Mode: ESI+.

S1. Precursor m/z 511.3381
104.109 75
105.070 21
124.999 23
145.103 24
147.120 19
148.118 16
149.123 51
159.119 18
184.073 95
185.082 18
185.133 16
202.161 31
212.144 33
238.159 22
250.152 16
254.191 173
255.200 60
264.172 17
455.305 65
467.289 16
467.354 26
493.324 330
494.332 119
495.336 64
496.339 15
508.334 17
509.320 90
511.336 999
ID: Tentative composition C30H48NaO5+. Elutes at 6.5 min.

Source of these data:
Source given for the study: animalia
Mass spectrometer: maXis
Preparation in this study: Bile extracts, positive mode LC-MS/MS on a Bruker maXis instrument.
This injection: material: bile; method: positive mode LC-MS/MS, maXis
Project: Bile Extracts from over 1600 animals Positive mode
Keywords: Bile Acids, Animals, Bile Salts
Repository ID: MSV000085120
